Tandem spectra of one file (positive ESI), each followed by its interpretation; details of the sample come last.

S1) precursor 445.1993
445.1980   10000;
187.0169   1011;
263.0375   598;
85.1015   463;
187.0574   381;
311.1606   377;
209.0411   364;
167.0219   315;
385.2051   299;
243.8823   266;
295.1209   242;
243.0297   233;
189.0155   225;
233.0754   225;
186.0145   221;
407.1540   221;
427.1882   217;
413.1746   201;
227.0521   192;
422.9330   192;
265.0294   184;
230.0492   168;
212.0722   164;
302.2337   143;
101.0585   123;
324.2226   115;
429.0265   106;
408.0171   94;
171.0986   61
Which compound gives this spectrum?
Neutral losses: H2O to 427.1882. By mass alone: 85.1015 C6H13+. Retention 5.4 min.

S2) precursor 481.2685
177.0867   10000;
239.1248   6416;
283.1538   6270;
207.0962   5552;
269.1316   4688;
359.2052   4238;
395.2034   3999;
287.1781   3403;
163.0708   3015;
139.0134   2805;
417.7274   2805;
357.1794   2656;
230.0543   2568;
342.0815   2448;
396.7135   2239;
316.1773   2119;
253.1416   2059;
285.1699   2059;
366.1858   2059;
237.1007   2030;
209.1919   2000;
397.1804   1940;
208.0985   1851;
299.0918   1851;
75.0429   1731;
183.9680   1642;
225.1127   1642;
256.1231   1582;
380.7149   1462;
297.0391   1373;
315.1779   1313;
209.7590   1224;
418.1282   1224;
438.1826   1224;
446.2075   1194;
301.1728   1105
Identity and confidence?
By mass alone: 139.0134 C5H3N2O3+, 75.0429 C3H7O2+. Retention 5.5 min.

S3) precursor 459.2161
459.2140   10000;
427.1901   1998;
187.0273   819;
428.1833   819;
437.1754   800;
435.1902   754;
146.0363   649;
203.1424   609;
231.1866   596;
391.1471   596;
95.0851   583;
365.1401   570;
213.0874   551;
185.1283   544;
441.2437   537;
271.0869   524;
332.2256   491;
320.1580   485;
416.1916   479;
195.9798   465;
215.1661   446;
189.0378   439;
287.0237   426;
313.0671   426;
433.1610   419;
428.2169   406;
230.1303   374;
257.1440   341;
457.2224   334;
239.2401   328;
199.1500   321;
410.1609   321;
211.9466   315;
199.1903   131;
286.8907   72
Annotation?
Neutral losses: CH4O to 427.1901. By mass alone: 95.0851 C7H11+. Retention 5.6 min.

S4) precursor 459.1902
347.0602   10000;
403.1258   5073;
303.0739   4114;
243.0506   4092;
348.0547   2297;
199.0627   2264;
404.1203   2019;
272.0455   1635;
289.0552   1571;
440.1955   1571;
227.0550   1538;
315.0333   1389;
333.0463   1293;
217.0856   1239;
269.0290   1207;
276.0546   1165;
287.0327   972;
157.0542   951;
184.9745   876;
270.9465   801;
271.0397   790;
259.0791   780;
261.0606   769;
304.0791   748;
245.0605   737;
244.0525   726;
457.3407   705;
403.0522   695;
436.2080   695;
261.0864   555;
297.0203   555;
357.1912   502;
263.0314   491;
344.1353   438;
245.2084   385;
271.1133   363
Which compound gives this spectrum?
Neutral losses: C4H8 to 403.1258. Retention 5.7 min.

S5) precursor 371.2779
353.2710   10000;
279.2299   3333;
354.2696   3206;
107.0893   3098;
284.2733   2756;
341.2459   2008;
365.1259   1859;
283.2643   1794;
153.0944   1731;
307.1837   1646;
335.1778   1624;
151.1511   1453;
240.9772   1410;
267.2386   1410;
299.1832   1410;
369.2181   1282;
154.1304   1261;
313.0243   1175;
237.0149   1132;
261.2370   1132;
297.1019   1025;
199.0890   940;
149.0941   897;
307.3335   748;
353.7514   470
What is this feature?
Best ion formula, uncertain: C21H39O5+. This scan alone may not settle the call. Some main peaks are unassigned, so the spectrum may be mixed. Retention 6.0 min.

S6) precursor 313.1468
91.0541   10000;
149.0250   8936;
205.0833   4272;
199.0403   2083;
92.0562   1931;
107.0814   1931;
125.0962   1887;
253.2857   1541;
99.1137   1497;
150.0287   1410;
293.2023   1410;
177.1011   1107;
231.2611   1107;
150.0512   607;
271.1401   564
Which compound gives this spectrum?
C20H17N4+; most likely C20H16N4 as [M+H]+. No structure assigned. This scan alone may not settle the call. Retention 6.1 min.
Candidates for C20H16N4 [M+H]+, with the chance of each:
- N-benzyl-2-pyridin-3-ylquinazolin-4-amine, c1ccc(CNc2nc(-c3cccnc3)nc3ccccc23)cc1, p=0.33
- none of these, p=0.67
Peak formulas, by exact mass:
- 91.0541 = C7H7+

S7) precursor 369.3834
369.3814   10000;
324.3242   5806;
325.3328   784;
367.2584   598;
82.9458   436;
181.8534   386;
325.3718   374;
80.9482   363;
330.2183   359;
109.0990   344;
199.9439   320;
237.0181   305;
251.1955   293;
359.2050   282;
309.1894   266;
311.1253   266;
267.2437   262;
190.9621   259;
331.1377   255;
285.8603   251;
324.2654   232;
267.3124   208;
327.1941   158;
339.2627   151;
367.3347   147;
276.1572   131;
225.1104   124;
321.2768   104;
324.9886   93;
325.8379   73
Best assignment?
C23H49N2O+; most likely C23H48N2O as [M+H]+. No structure assigned. Retention 6.3 min.
Candidates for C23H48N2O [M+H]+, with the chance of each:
- Stearamidopropyl dimethylamine, CCCCCCCCCCCCCCCCCC(=O)NCCCN(C)C, p=0.31
- N-[3-(dimethylamino)propyl]-16-methylheptadecanamide, CC(C)CCCCCCCCCCCCCCC(=O)NCCCN(C)C, p=0.17
- N-[1-(dimethylamino)propan-2-yl]octadecanamide, CCCCCCCCCCCCCCCCCC(=O)NC(C)CN(C)C, p=0.04
- none of these, p=0.48
Peak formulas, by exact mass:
- 324.3242 = C21H42NO+ (loss of C2H7N)
- 369.3814 = C23H49N2O+ (precursor)

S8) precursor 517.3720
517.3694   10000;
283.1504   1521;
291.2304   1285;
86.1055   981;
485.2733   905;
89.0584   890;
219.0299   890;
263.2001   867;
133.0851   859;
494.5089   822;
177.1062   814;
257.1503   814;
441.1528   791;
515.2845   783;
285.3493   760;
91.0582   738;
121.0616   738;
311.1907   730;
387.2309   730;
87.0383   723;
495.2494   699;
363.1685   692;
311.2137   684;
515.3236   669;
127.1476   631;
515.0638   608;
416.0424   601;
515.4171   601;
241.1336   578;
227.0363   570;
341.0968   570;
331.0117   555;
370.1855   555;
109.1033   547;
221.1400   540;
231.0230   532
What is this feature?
Best ion formula, uncertain: C26H54NaO8+. Retention 6.3 min.

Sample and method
Species: Homo sapiens
Instrument: maXis
Preparation in this study: Saliva extracted with methanol-water (4:1); reverse-phase C18 LC-MS/MS, positive electrospray ionisation, maXis QTOF; features processed with MZmine2 and GNPS.
Method: C18 reverse phase, ESI positive, maXis
Dentition stage: Mixed
Clinical group: healthy, caries free
Extract: methanol-water (4:1)
Material: saliva
Project: Children Saliva
Keywords: Saliva Childhood Caries Health
